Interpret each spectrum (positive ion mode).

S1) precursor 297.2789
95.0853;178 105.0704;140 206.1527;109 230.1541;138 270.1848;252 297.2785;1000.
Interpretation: Ion formula probably C19H37O2+. RT 774 s.

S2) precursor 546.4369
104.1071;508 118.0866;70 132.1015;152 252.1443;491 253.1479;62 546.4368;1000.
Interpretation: Ion formula probably C30H60NO7+. (p = 0.51). RT 797 s.
Fragment ions: 546.4368: C30H60NO7+ precursor | 252.1443: C10H22NO6+ | 132.1015: C6H14NO2+ | 118.0866: C5H12NO2+ | 104.1071: C5H14NO+
Possible structures for C30H59NO7 [M+H]+ (probability): CCCCCCCCCCCCCCCCCCCC(=O)OCC(O)COC(OCC[N+](C)(C)C)C(=O)[O-]: 39% | other: 61%

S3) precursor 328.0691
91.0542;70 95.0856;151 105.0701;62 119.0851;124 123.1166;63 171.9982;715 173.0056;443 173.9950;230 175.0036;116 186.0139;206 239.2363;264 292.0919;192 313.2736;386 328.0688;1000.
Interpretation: Neutral losses: HCl to 292.0919. Low-mass fragments fit 123.1166 C9H15+, 119.0851 C9H11+, 105.0701 C8H9+, 95.0856 C7H11+, 91.0542 C7H7+. RT 828 s.

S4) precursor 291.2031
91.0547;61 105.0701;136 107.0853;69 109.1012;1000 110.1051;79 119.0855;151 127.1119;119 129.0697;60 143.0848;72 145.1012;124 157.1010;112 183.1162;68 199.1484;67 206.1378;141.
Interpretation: Ranked ion formulas (unconfirmed): C12H27N4O4+ 0.10. Low-mass fragments fit 127.1119 C8H15O+, 109.1012 C8H13+, 107.0853 C8H11+, 91.0547 C7H7+. RT 866 s.

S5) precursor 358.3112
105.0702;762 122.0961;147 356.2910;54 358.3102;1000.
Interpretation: Likely formula C24H39NO ([M+H]+, ion C24H40NO+). (p = 0.82). RT 912 s.
Fragment ions: 358.3102: C24H40NO+ precursor | 122.0961: C8H12N+ | 105.0702: C8H9+

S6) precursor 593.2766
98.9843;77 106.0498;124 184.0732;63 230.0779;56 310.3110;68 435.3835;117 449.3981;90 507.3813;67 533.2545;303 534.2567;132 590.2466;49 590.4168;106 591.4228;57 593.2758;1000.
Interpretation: Neutral losses: C2H4O2 to 533.2545. Low-mass fragments fit 106.0498 C3H8NO3+. RT 932 s.

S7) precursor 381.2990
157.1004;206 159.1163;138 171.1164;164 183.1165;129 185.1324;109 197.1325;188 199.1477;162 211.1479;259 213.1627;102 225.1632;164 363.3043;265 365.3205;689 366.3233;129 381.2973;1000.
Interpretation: Low-mass fragments fit 171.1164 C13H15+, 159.1163 C12H15+. RT 948 s.

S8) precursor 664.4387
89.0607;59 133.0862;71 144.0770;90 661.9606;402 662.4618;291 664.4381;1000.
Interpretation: Low-mass fragments fit 144.0770 C5H10N3O2+, 133.0862 C6H13O3+. Possible markers: 133.0862 (polyethylene glycol unit). RT 958 s.

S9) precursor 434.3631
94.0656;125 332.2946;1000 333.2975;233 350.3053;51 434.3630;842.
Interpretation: Ion formula probably C27H48NO3+. (p = 0.85). RT 969 s.
Fragment ions: 434.3630: C27H48NO3+ precursor | 350.3053: C22H40NO2+ (C5H8O lost) | 332.2946: C22H38NO+ | 94.0656: C6H8N+

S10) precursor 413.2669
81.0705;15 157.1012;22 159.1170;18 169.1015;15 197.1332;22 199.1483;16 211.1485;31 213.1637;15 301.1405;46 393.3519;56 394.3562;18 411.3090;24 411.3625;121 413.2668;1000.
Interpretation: Ion formula probably C24H38NaO4+. (p = 0.69). RT 1019 s.
Fragment ions: 413.2668: C24H38NaO4+ precursor | 301.1405: C16H22NaO4+ | 213.1637: C16H21+ | 211.1485: C16H19+ | 199.1483: C15H19+ | 197.1332: C15H17+ | 169.1015: C13H13+ | 159.1170: C12H15+ | 157.1012: C12H13+ | 81.0705: C6H9+
Possible structures for C24H38O4 [M+Na]+ (probability): Diisooctyl phthalate, CC(C)CCCCCOC(=O)c1ccccc1C(=O)OCCCCCC(C)C: 7% | Dioctyl Phthalate, CCCCCCCCOC(=O)c1ccccc1C(=O)OCCCCCCCC: 3% | other: 90%

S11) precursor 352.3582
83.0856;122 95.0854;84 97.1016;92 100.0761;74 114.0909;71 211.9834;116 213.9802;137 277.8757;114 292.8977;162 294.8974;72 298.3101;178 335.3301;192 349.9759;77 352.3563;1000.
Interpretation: Composition C23H46NO+; not identified further. This scan alone may not settle the call. (p = 0.97). RT 1048 s.
Fragment ions: 352.3563: C23H46NO+ precursor | 335.3301: C23H43O+ (NH3 lost) | 298.3101: C19H40NO+ (C4H6 lost) | 114.0909: C6H12NO+ | 100.0761: C5H10NO+ | 97.1016: C7H13+ | 95.0854: C7H11+ | 83.0856: C6H11+

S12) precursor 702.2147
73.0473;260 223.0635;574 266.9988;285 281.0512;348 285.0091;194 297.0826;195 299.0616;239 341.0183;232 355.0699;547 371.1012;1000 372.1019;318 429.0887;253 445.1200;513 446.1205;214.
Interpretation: No confident match or formula. RT 1055 s.

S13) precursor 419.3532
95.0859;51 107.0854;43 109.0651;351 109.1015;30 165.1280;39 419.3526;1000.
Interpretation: Ion formula probably C27H47O3+. (p = 0.59). RT 1060 s.
Fragment ions: 419.3526: C27H47O3+ precursor | 165.1280: C11H17O+ | 109.1015: C8H13+ | 109.0651: C7H9O+ | 107.0854: C8H11+ | 95.0859: C7H11+

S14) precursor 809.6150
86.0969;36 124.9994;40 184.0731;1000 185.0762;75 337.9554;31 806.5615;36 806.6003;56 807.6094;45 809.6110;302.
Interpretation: Ion formula probably C46H86N2O7P+. Another ion of the same compound would help confirm this. (p = 0.55). RT 1064 s.
Fragment ions: 184.0731: C5H15NO4P+

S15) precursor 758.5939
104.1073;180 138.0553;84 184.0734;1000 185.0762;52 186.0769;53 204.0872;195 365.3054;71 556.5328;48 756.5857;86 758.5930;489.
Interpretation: Low-mass fragments fit 138.0553 C7H8NO2+, 104.1073 C5H14NO+. Possible markers: 104.1073 (choline). RT 1067 s.

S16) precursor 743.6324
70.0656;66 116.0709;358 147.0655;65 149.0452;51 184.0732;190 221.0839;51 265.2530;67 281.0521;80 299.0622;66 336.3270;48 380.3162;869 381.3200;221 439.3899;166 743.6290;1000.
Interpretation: Low-mass fragments fit 147.0655 C6H11O4+, 116.0709 C5H10NO2+, 70.0656 C4H8N+. RT 1097 s.

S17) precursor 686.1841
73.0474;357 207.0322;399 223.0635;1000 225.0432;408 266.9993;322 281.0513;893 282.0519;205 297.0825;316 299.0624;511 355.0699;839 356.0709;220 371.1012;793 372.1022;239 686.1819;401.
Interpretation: Not annotated. RT 1116 s.

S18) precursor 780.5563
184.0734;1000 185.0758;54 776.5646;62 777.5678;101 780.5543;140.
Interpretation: Ion formula probably C44H79NO8P+. Class: Glycerophospholipids. (p = 0.64). RT 1118 s.
Fragment ions: 780.5543: C44H79NO8P+ precursor | 184.0734: C5H15NO4P+

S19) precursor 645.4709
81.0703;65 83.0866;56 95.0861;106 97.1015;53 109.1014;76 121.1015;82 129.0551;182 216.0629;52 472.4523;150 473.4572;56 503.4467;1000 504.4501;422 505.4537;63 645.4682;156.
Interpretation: Ion formula probably C37H66NaO7+. (p = 0.52). RT 1306 s.
Fragment ions: 645.4682: C37H66NaO7+ precursor | 503.4467: C33H59O3+ | 129.0551: C6H9O3+ | 121.1015: C9H13+ | 109.1014: C8H13+ | 97.1015: C7H13+ | 95.0861: C7H11+ | 81.0703: C6H9+

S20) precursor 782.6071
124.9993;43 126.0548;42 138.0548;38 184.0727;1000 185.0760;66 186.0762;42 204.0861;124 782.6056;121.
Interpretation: Ion formula probably C45H85NO7P+. Class: Glycerophospholipids. (p = 0.79). RT 1469 s.
Fragment ions: 782.6056: C45H85NO7P+ precursor | 184.0727: C5H15NO4P+ | 126.0548: C6H8NO2+ | 124.9993: C2H6O4P+

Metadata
Source: Verongula (sponge)
Sample: extract: dichloromethane-methanol (1:1); method: C18 reversed phase, positive ESI, Bruker ImpactII Qq-TOF; material: frozen sponge tissue
Data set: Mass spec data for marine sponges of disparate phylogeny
